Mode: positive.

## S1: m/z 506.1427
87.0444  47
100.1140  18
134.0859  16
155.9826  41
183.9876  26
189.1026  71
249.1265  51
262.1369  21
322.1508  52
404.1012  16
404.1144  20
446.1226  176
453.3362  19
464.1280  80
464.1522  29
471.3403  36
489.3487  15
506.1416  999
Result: Tentatively CC(=O)Nc1cc(N(CCOC(C)=O)CCOC(C)=O)ccc1N=Nc1ccc([N+](=O)[O-])cc1Cl or a related isomer (C22H24ClN5O7, [M+H]+). Elutes at 0.9 min.
Peak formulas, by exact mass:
  m/z 87.0444 C4H7O2+
  m/z 189.1026 C11H13N2O+
  m/z 262.1369 C16H21ClN+
  m/z 322.1508 C14H20N5O4+
  m/z 404.1012 C19H19ClN3O5+
  m/z 446.1226 C20H21ClN5O5+ (loss of C2H4O2)
  m/z 506.1416 C22H25ClN5O7+ (precursor)
Ranked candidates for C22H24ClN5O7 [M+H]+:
  CC(=O)Nc1cc(N(CCOC(C)=O)CCOC(C)=O)ccc1N=Nc1ccc([N+](=O)[O-])cc1Cl 40%
  CC(=O)Nc1cc(N(CCOC(C)=O)CCOC(C)=O)ccc1N=Nc1cc([N+](=O)[O-])ccc1Cl 15%
  CC(=O)Nc1cc(N=Nc2ccc([N+](=O)[O-])cc2Cl)ccc1N(CCOC(C)=O)CCOC(C)=O 4%
  CC(=O)OCCN(CCOC(C)=O)c1cccc(NC(=O)CN=Nc2ccc([N+](=O)[O-])cc2Cl)c1 3%
  other 38%

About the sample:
Species: Homo sapiens
Treatment: electroconvulsive therapy
Time: about 3 weeks, before tenth ECT
Method: QTOF positive mode
Material: blood plasma
Clinical group: treatment-resistant depression
Title: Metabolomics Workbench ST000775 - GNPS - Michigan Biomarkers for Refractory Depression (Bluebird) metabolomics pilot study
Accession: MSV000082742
